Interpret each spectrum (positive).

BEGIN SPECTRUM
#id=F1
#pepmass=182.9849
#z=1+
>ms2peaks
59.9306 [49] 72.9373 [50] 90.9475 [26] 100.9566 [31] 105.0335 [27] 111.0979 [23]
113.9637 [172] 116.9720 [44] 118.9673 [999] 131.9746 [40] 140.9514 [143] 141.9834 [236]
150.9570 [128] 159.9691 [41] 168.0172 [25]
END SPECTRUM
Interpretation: Likely inorganic or metal-containing ion. Elutes at 5.6 min.

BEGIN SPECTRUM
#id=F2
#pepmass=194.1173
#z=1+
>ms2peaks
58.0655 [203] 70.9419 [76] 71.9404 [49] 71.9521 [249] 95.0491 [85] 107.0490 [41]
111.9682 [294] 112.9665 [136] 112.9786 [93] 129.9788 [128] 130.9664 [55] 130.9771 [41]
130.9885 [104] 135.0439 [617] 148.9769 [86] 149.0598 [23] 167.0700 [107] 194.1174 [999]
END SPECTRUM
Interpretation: C11H16NO2+; most likely C11H16NO2 as [M]+. No structure assigned. Elutes at 5.6 min.

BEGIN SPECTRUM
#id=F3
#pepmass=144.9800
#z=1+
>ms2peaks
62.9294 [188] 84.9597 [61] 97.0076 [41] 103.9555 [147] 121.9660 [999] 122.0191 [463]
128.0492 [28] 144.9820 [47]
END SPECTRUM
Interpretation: Likely inorganic or metal-containing ion. Elutes at 5.6 min.

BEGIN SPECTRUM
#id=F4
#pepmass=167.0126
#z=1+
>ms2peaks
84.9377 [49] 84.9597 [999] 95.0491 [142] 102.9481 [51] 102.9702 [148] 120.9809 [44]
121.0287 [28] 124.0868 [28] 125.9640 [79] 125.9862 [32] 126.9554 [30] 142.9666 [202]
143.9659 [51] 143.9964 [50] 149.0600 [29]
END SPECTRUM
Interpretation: Likely inorganic or metal-containing ion. Elutes at 5.7 min.

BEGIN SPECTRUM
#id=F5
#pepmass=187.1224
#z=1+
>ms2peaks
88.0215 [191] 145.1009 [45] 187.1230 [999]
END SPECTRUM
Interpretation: Best ion formula, uncertain: C12H15N2+. This scan alone may not settle the call. Elutes at 5.7 min.

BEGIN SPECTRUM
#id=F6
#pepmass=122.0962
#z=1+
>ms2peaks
56.9652 [47] 62.9293 [11] 67.0545 [34](C5H7+ (C3H5N lost)) 70.0128 [33] 72.9373 [70] 79.0180 [160]
79.0543 [89](C6H7+ (C2H5N lost)) 81.0699 [69](C6H9+ (C2H3N lost)) 88.0231 [81] 90.9477 [28] 91.0542 [26](C7H7+ (CH5N lost)) 93.0698 [143](C7H9+ (CH3N lost))
94.0730 [25] 95.0855 [11](C7H11+ (HCN lost)) 100.0242 [15] 105.0698 [39](C8H9+ (NH3 lost)) 107.0728 [58](C7H9N+•) 122.0963 [999](precursor)
END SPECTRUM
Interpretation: Composition C8H12N+; not identified further. Elutes at 5.7 min.

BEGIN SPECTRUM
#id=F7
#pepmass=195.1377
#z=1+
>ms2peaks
71.9521 [62] 72.9373 [202] 81.0699 [361](C6H9+) 90.9477 [49] 93.0698 [204](C7H9+) 95.0854 [136](C7H11+)
107.0854 [159](C8H11+ (C4H8O2 lost)) 113.9636 [999] 121.1011 [75](C9H13+ (C3H6O2 lost)) 131.9741 [422] 133.1012 [83](C10H13+ (C2H6O2 lost)) 135.0439 [92]
135.1166 [786](C10H15+ (C2H4O2 lost)) 136.1200 [46] 149.1323 [102](C11H17+ (CH2O2 lost)) 159.1167 [94](C12H15+ (2 H2O lost)) 177.1271 [195](C12H17O+ (H2O lost)) 195.1378 [122](precursor)
END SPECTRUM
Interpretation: C12H19O2+; most likely C12H18O2 as [M+H]+. No structure assigned. Elutes at 5.7 min.

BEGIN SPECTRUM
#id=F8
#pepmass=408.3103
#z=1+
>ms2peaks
93.0698 [39] 107.0856 [46](C8H11+) 121.1012 [51](C9H13+) 147.1170 [50](C11H15+) 159.1166 [53](C12H15+) 161.1326 [35]
199.1484 [35] 213.1637 [73](C16H21+) 227.1789 [50] 285.2207 [37] 319.2413 [112](C24H31+ (H11NO4 lost)) 337.2520 [434](C24H33O+ (H9NO3 lost))
338.2547 [68] 355.2629 [999](C24H35O2+ (2 H2O + NH3 lost)) 356.2664 [178] 373.2736 [322](C24H37O3+ (H2O + NH3 lost)) 374.2766 [57] 408.3090 [57](precursor)
END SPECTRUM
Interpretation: [M+NH4]+ of C24H38O4; a weak lead is 7alpha-hydroxy-3-oxo-5beta-cholan-24-oate, CC(CCC(=O)O)C1CCC2C3C(O)CC4CC(=O)CCC4(C)C3CCC12C or something close to it. Elutes at 5.8 min.
Ranked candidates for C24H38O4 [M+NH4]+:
Apocholic acid, CC(CCC(=O)O)C1CCC2=C3CCC4CC(O)CCC4(C)C3CC(O)C21C, p=30%
7alpha-hydroxy-3-oxo-5beta-cholan-24-oate, CC(CCC(=O)O)C1CCC2C3C(O)CC4CC(=O)CCC4(C)C3CCC12C, p=12%
not listed, p=58%

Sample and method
Organism or sample type: Rattus
Acquired on: Q Exactive
Preparation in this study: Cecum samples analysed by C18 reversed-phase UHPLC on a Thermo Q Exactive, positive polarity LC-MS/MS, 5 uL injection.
Material: cecum
Method: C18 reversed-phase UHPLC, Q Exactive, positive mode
Data set: SEED - Rat Cecum
Repository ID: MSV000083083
